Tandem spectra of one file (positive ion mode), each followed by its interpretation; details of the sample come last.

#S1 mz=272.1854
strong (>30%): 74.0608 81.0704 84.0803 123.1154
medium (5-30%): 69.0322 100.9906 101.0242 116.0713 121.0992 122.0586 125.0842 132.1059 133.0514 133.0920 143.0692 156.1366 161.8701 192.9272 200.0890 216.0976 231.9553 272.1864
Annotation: Ion C14H26NO4+, likely [M+H]+ of C14H25NO4; structure open. RT 9.8 min.
Peak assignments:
- 74.0608 C3H8NO+
- 81.0704 C6H9+
- 84.0803 C5H10N+
- 116.0713 C5H10NO2+
- 133.0514 C8H7NO+•
- 143.0692 C7H11O3+
- 272.1864 C14H26NO4+ precursor
Ranked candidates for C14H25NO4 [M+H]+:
- CC(C=O)CC(=O)OC1CC(C)(C)N(O)C(C)(C)C1 11%
- CC1(C)CC(OC(=O)C2CCOC2)CC(C)(C)N1O 6%
- (1-acetyloxy-2,2,6,6-tetramethylpiperidin-4-yl) propanoate, CCC(=O)OC1CC(C)(C)N(OC(C)=O)C(C)(C)C1 5%
- other 78%

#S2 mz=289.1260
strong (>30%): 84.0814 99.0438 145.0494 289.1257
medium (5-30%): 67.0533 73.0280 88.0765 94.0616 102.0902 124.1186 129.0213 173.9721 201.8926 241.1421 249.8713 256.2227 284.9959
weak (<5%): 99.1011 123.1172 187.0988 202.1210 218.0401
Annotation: Low-mass fragments fit 88.0765 C4H10NO+, 84.0814 C5H10N+, 73.0280 C3H5O2+, 67.0533 C5H7+. RT 9.7 min.

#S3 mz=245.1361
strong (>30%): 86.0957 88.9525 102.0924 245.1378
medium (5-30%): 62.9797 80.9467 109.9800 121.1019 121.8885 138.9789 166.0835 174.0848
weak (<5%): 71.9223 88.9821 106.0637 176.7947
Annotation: Low-mass fragments fit 121.1019 C9H13+, 86.0957 C5H12N+. RT 9.9 min.

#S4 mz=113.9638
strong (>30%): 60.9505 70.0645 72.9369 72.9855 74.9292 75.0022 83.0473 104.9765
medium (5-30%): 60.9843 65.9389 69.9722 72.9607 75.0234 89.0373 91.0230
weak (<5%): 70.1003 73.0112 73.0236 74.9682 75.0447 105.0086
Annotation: Likely inorganic or metal-containing ion. A better scan would help confirm this. RT 9.7 min.

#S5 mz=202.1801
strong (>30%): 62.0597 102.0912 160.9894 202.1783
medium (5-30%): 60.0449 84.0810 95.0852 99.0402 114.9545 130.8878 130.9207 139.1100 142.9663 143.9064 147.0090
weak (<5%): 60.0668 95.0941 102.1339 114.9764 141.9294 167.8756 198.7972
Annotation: Tentatively 4-Hydroxy-1-(2-hydroxyethyl)-2,2,6,6-tetramethylpiperidine, CC1(C)CC(O)CC(C)(C)N1CCO (C11H23NO2, [M+H]+). RT 9.8 min.

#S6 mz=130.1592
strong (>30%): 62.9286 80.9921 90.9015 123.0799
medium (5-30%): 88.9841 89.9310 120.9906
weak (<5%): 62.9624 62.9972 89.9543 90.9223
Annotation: Ion formula probably C8H20N+. Much of the strong signal is not assigned to this ion. RT 10.2 min.

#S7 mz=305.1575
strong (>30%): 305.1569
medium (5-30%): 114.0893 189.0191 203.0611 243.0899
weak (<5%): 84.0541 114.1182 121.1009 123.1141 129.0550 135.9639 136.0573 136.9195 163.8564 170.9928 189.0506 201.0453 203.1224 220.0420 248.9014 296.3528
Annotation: Low-mass fragments fit 121.1009 C9H13+. RT 10.0 min.

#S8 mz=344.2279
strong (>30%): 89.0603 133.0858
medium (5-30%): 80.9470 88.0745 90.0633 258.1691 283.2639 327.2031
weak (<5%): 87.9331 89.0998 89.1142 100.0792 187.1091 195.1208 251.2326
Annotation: Best structure, with high confidence: heptaethylene glycol, OCCOCCOCCOCCOCCOCCOCCO (C14H30O8, [M+NH4]+). A better scan would help confirm this. RT 9.9 min.
Peak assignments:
- 89.0603 C4H9O2+ (piece *CCOCCO)
- 133.0858 C6H13O3+ (piece *CCOCCOCCO)
- 258.1691 C13H24NO4+ (loss of CH10O4)
Ranked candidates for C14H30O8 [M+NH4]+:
- heptaethylene glycol, OCCOCCOCCOCCOCCOCCOCCO 92%
- other 8%

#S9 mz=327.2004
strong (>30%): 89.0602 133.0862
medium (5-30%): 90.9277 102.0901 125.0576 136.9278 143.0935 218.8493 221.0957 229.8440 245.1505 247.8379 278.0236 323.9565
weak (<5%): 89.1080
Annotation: Likely heptaethylene glycol, OCCOCCOCCOCCOCCOCCOCCO (C14H30O8, [M+H]+). Likely class: Organooxygen compounds. RT 9.9 min.
Peak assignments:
- 89.0602 C4H9O2+ (piece *CCOCCO)
- 133.0862 C6H13O3+ (piece *CCOCCOCCO)
Ranked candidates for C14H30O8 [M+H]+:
- heptaethylene glycol, OCCOCCOCCOCCOCCOCCOCCO 84%
- other 16%

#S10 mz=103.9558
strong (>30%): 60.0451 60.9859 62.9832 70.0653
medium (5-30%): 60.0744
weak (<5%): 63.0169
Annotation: Likely inorganic or metal-containing ion. A better scan would help confirm this. RT 10.0 min.

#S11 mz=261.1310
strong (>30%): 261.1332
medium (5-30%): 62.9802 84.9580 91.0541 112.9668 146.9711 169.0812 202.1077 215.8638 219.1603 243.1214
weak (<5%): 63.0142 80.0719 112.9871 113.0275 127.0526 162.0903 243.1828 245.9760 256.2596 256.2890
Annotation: Precursor loses H2O to 243.1214. Low-mass fragments fit 91.0541 C7H7+. RT 10.1 min.

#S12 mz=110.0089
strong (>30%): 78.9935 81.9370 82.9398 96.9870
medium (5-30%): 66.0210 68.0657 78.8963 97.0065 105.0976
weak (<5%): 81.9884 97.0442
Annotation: Likely inorganic or metal-containing ion. RT 9.8 min.

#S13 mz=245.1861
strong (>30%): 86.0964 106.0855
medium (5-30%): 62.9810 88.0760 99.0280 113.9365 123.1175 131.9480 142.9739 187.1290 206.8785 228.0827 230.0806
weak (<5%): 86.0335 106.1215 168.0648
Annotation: Ion C12H25N2O3+, likely [M+H]+ of C12H24N2O3; structure open. Likely class: Carboxylic acids and derivatives. RT 10.2 min.
Peak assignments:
- 86.0964 C5H12N+
- 88.0760 C4H10NO+
- 106.0855 C4H12NO2+
- 123.1175 C9H15+
Ranked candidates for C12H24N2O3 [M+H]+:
- Leucylleucine, CC(C)CC(N)C(=O)NC(CC(C)C)C(=O)O 22%
- H-Leu-Ile-OH, CCC(C)C(NC(=O)C(N)CC(C)C)C(=O)O 6%
- H-Ile-Leu-OH, CCC(C)C(N)C(=O)NC(CC(C)C)C(=O)O 3%
- other 69%

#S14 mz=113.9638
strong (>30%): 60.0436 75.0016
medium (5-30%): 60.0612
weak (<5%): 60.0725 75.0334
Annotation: Likely inorganic or metal-containing ion. A better scan would help confirm this. RT 10.2 min.

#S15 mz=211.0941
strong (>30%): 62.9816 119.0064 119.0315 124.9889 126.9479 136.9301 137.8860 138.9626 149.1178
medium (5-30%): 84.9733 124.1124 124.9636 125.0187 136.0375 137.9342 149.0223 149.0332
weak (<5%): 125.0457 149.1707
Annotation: No confident match or formula. RT 10.2 min.

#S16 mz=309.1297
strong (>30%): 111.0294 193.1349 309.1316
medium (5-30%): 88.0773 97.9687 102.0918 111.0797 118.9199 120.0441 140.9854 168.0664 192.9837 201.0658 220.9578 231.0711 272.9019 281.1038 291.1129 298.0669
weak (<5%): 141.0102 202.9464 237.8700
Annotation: Low-mass fragments fit 102.0918 C5H12NO+. RT 9.8 min.

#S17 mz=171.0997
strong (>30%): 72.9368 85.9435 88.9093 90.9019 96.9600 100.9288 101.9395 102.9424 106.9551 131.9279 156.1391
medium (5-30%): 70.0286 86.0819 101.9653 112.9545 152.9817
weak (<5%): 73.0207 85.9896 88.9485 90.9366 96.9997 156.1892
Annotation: No annotation. RT 10.1 min.

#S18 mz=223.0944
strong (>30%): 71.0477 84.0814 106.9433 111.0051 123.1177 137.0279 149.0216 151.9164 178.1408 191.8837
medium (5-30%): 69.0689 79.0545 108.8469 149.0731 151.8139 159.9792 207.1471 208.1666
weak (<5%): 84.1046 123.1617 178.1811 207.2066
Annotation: Low-mass fragments fit 84.0814 C5H10N+, 79.0545 C6H7+, 69.0689 C5H9+. RT 10.1 min.

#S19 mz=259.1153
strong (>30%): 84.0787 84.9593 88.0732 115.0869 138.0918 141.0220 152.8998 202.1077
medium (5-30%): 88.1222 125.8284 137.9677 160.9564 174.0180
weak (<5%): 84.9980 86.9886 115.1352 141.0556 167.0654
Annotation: Low-mass fragments fit 138.0918 C8H12NO+, 115.0869 C5H11N2O+. RT 9.9 min.

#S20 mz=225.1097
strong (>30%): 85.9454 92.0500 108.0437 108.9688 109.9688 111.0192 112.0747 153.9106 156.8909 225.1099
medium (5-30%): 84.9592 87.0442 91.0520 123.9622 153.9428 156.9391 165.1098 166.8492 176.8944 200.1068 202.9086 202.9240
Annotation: Low-mass fragments fit 92.0500 C6H6N+, 87.0442 C4H7O2+. RT 9.7 min.

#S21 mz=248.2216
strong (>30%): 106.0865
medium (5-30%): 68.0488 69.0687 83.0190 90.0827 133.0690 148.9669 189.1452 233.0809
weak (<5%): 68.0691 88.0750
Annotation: Ion C13H30NO3+, likely [M+H]+ of C13H29NO3; structure open. RT 10.0 min.
Peak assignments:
- 68.0488 C4H6N+
- 88.0750 C4H10NO+
- 106.0865 C4H12NO2+

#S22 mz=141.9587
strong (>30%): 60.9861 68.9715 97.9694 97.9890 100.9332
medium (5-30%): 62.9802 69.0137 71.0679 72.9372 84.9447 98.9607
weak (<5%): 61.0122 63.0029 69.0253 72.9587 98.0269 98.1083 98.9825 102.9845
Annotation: Likely inorganic or metal-containing ion. RT 10.0 min.

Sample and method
Organism or sample type: Homo sapiens
Mass spectrometer: 6540 Q-TOF LC/MS
Time: 16 h
Treatment: anti-CD3/CD28 antibodies
Material: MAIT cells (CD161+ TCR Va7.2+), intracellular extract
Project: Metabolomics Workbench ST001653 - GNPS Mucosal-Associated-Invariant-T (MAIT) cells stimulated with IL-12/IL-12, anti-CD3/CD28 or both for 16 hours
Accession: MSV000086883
